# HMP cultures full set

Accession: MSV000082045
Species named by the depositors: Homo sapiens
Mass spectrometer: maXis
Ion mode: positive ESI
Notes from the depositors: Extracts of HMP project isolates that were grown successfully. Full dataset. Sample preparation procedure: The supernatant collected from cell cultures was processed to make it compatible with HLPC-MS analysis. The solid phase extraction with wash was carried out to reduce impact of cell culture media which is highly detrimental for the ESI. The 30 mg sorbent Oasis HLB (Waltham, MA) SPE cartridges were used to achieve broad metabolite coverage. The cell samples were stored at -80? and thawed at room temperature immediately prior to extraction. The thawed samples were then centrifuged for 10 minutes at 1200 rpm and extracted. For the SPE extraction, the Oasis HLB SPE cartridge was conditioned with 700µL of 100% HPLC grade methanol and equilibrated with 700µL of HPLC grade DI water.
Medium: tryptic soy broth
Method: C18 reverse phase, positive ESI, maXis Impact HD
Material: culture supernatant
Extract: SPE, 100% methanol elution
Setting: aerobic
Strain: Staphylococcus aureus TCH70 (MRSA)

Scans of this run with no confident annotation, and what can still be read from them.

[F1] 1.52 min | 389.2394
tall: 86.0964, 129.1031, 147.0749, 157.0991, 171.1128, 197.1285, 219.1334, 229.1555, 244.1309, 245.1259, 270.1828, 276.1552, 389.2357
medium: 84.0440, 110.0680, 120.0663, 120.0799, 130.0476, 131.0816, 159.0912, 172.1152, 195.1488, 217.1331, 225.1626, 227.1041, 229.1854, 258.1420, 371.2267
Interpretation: Likely formula C17H32N4O6 ([M+H]+, ion C17H33N4O6+). Confidence 0.86.
Assigned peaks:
84.0440 = C4H6NO+
86.0964 = C5H12N+
120.0663 = C4H10NO3+
120.0799 = C8H10N+
129.1031 = C6H13N2O+
131.0816 = C5H11N2O2+
147.0749 = C5H11N2O3+
159.0912 = C10H11N2+
171.1128 = C8H15N2O2+
195.1488 = C11H19N2O+ (loss of C6H14N2O5)
197.1285 = C10H17N2O2+ (loss of C7H16N2O4)
219.1334 = C9H19N2O4+ (loss of C8H14N2O2)
229.1555 = C11H21N2O3+ (loss of C6H12N2O3)
244.1309 = C15H18NO2+ (loss of C2H15N3O4)
245.1259 = C14H17N2O2+ (loss of C3H16N2O4)
276.1552 = C11H22N3O5+ (loss of C6H11NO)
371.2267 = C17H31N4O5+ (loss of H2O)
389.2357 = precursor

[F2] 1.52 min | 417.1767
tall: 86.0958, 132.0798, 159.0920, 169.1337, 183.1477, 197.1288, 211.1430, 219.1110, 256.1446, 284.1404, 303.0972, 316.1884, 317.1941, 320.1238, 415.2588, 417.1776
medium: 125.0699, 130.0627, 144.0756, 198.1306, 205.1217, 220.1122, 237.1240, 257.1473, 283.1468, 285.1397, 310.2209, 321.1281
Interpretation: [M+H]+ of C20H24N4O6; a weak lead is O=C(O)CC(NC(=O)C(Cc1c[nH]c2ccccc12)NC(=O)C1CCCN1)C(=O)O or something close to it. Confidence 0.56.
Possible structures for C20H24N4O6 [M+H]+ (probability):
0.56 O=C(O)CC(NC(=O)C(Cc1c[nH]c2ccccc12)NC(=O)C1CCCN1)C(=O)O
0.44 other
Assigned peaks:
86.0958 = C5H12N+
125.0699 = C6H9N2O+
132.0798 = C9H10N+
144.0756 = C5H10N3O2+
159.0920 = C10H11N2+
169.1337 = C9H17N2O+
183.1477 = C10H19N2O+
197.1288 = C10H17N2O2+
205.1217 = C13H17O2+
211.1430 = C11H19N2O2+
219.1110 = C12H15N2O2+ (loss of C8H10N2O4)
237.1240 = C12H17N2O3+ (loss of C8H8N2O3)
256.1446 = C15H18N3O+ (loss of C5H7NO5)
303.0972 = C15H15N2O5+ (loss of C5H10N2O)
316.1884 = C17H24N4O2+•
320.1238 = C15H18N3O5+ (loss of C5H7NO)
417.1776 = precursor

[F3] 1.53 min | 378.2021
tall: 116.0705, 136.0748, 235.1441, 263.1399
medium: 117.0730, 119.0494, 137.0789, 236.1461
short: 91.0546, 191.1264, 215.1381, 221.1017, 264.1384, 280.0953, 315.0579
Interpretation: Likely Tyr-Val-Pro, CC(C)C(NC(=O)C(N)Cc1ccc(O)cc1)C(=O)N1CCCC1C(=O)O or a close isomer (C19H27N3O5, [M+H]+). Confidence 0.70.
Possible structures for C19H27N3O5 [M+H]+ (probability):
0.70 Tyr-Val-Pro, CC(C)C(NC(=O)C(N)Cc1ccc(O)cc1)C(=O)N1CCCC1C(=O)O
0.12 Val-Tyr-Pro, CC(C)C(N)C(=O)NC(Cc1ccc(O)cc1)C(=O)N1CCCC1C(=O)O
0.18 other
Assigned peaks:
116.0705 = C5H10NO2+
119.0494 = C8H7O+
136.0748 = C8H10NO+
235.1441 = C13H19N2O2+ (loss of C6H9NO3)
263.1399 = C14H19N2O3+ (loss of C5H9NO2)

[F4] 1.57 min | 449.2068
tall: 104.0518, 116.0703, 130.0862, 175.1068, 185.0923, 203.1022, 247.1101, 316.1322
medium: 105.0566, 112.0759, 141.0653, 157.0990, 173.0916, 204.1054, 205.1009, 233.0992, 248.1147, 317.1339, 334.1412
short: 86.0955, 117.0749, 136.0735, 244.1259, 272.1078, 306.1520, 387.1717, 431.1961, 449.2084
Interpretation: Likely CSCCC(NC(=O)C(NC(=O)C(N)C(C)O)C(C)O)C(=O)N1CCCC1C(=O)O or a close isomer (C18H32N4O7S, [M+H]+). Confidence 0.78.
Possible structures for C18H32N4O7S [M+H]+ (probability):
0.78 CSCCC(NC(=O)C(NC(=O)C(N)C(C)O)C(C)O)C(=O)N1CCCC1C(=O)O
0.22 other
Assigned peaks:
104.0518 = C4H10NS+
112.0759 = C6H10NO+
116.0703 = C5H10NO2+
130.0862 = C6H12NO2+
141.0653 = C6H9N2O2+
173.0916 = C7H13N2O3+
175.1068 = C7H15N2O3+
185.0923 = C8H13N2O3+
203.1022 = C8H15N2O4+
233.0992 = C14H17OS+
247.1101 = C10H19N2O3S+
272.1078 = C16H18NOS+ (loss of C2H15N3O6)
316.1322 = C13H22N3O4S+ (loss of C5H11NO3)
449.2084 = precursor

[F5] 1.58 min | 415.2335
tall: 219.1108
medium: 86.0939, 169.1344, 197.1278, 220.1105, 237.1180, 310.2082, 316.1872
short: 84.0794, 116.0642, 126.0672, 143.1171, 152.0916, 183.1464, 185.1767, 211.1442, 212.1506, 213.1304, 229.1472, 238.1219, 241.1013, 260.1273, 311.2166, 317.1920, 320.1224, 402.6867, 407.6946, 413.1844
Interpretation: Ion formula probably C20H32N4NaO4+. This ion alone may not settle the call. Confidence 0.64.
Assigned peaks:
197.1278 = C10H17N2O2+
310.2082 = C14H29N3NaO3+ (loss of C6H3NO)
316.1872 = C17H27NNaO3+ (loss of C3H5N3O)

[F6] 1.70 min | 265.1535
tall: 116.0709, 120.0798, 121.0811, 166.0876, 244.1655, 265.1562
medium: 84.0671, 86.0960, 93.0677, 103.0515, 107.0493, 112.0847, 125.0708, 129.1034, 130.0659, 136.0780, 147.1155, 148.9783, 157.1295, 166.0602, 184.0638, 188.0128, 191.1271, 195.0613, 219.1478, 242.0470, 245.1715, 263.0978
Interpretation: Likely formula C14H20N2O3 ([M+H]+, ion C14H21N2O3+).

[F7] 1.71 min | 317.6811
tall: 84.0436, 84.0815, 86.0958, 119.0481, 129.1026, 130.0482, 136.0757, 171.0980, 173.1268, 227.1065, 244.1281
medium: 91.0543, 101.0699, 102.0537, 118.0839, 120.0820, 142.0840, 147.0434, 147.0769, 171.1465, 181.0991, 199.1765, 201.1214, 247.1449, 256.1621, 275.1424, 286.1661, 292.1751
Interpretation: Small ions: 102.0537 C4H8NO2+, 101.0699 C4H9N2O+, 91.0543 C7H7+, 86.0958 C5H12N+, 84.0815 C5H10N+.

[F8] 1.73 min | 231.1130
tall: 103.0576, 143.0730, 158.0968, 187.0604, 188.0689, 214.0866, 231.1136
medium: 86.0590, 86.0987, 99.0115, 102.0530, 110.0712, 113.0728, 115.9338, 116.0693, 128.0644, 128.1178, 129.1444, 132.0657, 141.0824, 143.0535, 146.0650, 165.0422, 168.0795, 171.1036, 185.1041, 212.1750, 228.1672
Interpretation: Likely formula C13H14N2O2 ([M+H]+, ion C13H15N2O2+). Confidence 0.80.
Assigned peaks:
86.0590 = C4H8NO+ (loss of C9H7NO)
116.0693 = C5H10NO2+ (loss of C8H5N)
143.0730 = C10H9N+•
158.0968 = C11H12N+ (loss of C2H3NO2)
168.0795 = C12H10N+ (loss of CH5NO2)
171.1036 = C12H13N+•
188.0689 = C11H10NO2+ (loss of C2H5N)
214.0866 = C13H12NO2+ (loss of NH3)
231.1136 = precursor

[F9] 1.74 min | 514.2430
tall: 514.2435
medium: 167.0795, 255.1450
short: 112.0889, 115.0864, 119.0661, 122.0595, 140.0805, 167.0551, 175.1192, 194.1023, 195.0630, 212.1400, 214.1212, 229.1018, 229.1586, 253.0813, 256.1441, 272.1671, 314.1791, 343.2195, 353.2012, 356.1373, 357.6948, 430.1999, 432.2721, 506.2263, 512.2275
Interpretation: Likely formula C21H35N7O6S ([M+H]+, ion C21H36N7O6S+). A better scan would help confirm this. Confidence 0.77.
Assigned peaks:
115.0864 = C5H11N2O+
122.0595 = C7H8NO+
140.0805 = C6H10N3O+
175.1192 = C6H15N4O2+
214.1212 = C14H16NO+
229.1586 = C16H21O+
255.1450 = C11H19N4O3+
343.2195 = C17H31N2O5+ (loss of C4H5N5OS)
353.2012 = C17H29N4O2S+ (loss of C4H7N3O4)
356.1373 = C14H22N5O4S+ (loss of C7H14N2O2)
432.2721 = C21H34N7O3+ (loss of H2O3S)
514.2435 = precursor

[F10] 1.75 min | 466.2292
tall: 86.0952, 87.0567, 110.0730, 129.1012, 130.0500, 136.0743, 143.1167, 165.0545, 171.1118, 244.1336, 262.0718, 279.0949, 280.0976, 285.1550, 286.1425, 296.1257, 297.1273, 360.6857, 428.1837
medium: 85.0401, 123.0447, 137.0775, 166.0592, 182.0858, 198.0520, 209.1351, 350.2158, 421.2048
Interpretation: Ion formula probably C21H32N5O7+. Confidence 0.60.
Assigned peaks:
85.0401 = C3H5N2O+
86.0952 = C5H12N+
123.0447 = C7H7O2+
129.1012 = C6H13N2O+
130.0500 = C5H8NO3+
136.0743 = C8H10NO+
143.1167 = C7H15N2O+
165.0545 = C9H9O3+
171.1118 = C8H15N2O2+
244.1336 = C15H18NO2+
262.0718 = C13H12NO5+
285.1550 = C12H21N4O4+ (loss of C9H11NO3)
286.1425 = C17H20NO3+ (loss of C4H12N4O4)
296.1257 = C18H18NO3+ (loss of C3H14N4O4)
421.2048 = C20H29N4O6+ (loss of CH3NO)

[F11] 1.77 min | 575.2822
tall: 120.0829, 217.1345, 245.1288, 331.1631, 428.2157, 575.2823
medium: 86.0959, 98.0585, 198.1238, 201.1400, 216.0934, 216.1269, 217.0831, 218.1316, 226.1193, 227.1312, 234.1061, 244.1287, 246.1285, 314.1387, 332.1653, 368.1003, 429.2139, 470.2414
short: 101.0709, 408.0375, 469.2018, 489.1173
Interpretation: Likely NC(=O)CCC(NC(=O)C1CCCN1C(=O)C1CCCN1C(=O)C(N)Cc1ccccc1)C(=O)NC(CO)C(=O)O or a close isomer (C27H38N6O8, [M+H]+). Likely class: Polypeptides. Confidence 0.73.
Possible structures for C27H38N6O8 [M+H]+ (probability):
0.73 NC(=O)CCC(NC(=O)C1CCCN1C(=O)C1CCCN1C(=O)C(N)Cc1ccccc1)C(=O)NC(CO)C(=O)O
0.27 other
Assigned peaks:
86.0959 = C5H12N+
101.0709 = C4H9N2O+
198.1238 = C9H16N3O2+
217.0831 = C9H9N6O+
217.1345 = C13H17N2O+
227.1312 = C15H17NO+•
244.1287 = C10H18N3O4+
245.1288 = C14H17N2O2+
246.1285 = C18H16N+
331.1631 = C18H23N2O4+
368.1003 = C19H16N2O6+•
429.2139 = C22H29N4O5+ (loss of C5H10N2O3)
469.2018 = C19H29N6O8+ (loss of C8H10)
470.2414 = C24H32N5O5+ (loss of C3H7NO3)
575.2823 = precursor

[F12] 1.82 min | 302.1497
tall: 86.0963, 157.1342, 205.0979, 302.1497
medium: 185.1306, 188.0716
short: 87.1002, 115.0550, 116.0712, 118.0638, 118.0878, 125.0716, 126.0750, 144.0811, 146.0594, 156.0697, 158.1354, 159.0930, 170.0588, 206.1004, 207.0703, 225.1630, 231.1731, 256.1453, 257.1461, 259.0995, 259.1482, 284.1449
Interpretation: The ion is C16H20N3O3+. Likely class: Carboxylic acids and derivatives. Confidence 0.98.
Assigned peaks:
86.0963 = C5H12N+
115.0550 = C9H7+ (loss of C7H13N3O3)
116.0712 = C5H10NO2+ (loss of C11H10N2O)
125.0716 = C6H9N2O+ (loss of C10H11NO2)
144.0811 = C10H10N+ (loss of C6H10N2O3)
146.0594 = C9H8NO+ (loss of C7H12N2O2)
170.0588 = C11H8NO+ (loss of C5H12N2O2)
185.1306 = C14H17+ (loss of C2H3N3O3)
205.0979 = C11H13N2O2+ (loss of C5H7NO)
256.1453 = C15H18N3O+ (loss of CH2O2)
302.1497 = precursor

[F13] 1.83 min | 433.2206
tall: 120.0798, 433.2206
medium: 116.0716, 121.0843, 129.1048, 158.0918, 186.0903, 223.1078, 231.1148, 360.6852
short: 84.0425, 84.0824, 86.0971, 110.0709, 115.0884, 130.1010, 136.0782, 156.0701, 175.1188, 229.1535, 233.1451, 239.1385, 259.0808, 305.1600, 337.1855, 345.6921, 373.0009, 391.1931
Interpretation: Ion formula probably C20H29N6O5+. A better scan would help confirm this. Confidence 0.72.
Possible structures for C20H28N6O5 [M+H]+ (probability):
0.24 PyroGlu-Phe-Arg, NC(N)=NCCCC(NC(=O)C(Cc1ccccc1)NC(=O)C1CCC(=O)N1)C(=O)O
0.76 other
Assigned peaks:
86.0971 = C5H12N+
110.0709 = C5H8N3+
120.0798 = C8H10N+
158.0918 = C6H12N3O2+
175.1188 = C6H15N4O2+
186.0903 = C12H12NO+
223.1078 = C11H15N2O3+
229.1535 = C11H21N2O3+
239.1385 = C12H19N2O3+ (loss of C8H10N4O2)
259.0808 = C12H11N4O3+ (loss of C8H18N2O2)
305.1600 = C15H21N4O3+ (loss of C5H8N2O2)
337.1855 = C16H25N4O4+ (loss of C4H4N2O)
433.2206 = precursor

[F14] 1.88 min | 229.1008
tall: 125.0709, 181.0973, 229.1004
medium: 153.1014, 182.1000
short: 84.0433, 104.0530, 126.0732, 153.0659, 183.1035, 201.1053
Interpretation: [M+H]+ of C10H16N2O2S; a weak lead is cyclo(methionylpropyl), CSCCC1NC(=O)C2CCCN2C1=O or something close to it. Confidence 0.60.
Possible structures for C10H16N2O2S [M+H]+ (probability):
0.60 cyclo(methionylpropyl), CSCCC1NC(=O)C2CCCN2C1=O
0.40 other
Assigned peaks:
125.0709 = C6H9N2O+ (loss of C4H8OS)
153.1014 = C8H13N2O+ (loss of C2H4OS)
181.0973 = C9H13N2O2+ (loss of CH4S)
229.1004 = precursor

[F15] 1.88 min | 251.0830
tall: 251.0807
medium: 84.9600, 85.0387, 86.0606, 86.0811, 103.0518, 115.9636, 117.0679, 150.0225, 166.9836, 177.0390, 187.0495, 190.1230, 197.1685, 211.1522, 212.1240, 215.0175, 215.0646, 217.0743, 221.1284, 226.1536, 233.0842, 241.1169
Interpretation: The ion is C10H16N2NaO2S+. This ion alone may not settle the call.

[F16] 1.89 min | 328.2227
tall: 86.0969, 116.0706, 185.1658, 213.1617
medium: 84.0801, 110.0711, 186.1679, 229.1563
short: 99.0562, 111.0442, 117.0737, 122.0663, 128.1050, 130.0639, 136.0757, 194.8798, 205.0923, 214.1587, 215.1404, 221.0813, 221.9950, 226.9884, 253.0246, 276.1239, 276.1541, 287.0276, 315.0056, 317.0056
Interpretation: The ion is C16H30N3O4+.

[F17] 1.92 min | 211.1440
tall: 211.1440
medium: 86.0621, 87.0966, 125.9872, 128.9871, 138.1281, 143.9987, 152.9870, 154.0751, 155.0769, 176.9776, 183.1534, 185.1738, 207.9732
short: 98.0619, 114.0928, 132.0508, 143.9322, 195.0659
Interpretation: The ion is C11H19N2O2+.

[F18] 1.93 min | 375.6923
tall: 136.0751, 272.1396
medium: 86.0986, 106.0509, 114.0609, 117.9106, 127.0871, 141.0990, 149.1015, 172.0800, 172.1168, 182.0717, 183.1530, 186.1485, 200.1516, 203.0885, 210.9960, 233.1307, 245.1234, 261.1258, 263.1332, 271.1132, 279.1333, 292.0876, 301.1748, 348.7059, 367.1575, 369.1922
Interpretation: Small ions: 127.0871 C6H11N2O+.

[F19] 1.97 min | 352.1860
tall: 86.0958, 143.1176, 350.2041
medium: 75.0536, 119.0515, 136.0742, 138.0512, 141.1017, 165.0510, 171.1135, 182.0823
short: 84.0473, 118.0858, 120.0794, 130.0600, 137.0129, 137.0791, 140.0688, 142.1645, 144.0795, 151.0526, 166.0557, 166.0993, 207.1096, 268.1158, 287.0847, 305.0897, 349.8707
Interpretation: [M+H]+ of C17H25N3O5; a weak lead is Gly-Leu-Tyr, CC(C)CC(NC(=O)CN)C(=O)NC(Cc1ccc(O)cc1)C(=O)O or something close to it. Confidence 0.50.
Possible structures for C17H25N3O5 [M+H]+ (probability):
0.29 Gly-Leu-Tyr, CC(C)CC(NC(=O)CN)C(=O)NC(Cc1ccc(O)cc1)C(=O)O
0.16 Gly-Ile-Tyr, CCC(C)C(NC(=O)CN)C(=O)NC(Cc1ccc(O)cc1)C(=O)O
0.55 other
Assigned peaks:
86.0958 = C5H12N+
120.0794 = C8H10N+
136.0742 = C8H10NO+
141.1017 = C7H13N2O+
143.1176 = C7H15N2O+
144.0795 = C10H10N+
151.0526 = C12H7+
165.0510 = C4H9N2O5+ (loss of C13H17N)
171.1135 = C8H15N2O2+ (loss of C9H11NO3)
182.0823 = C12H10N2+•
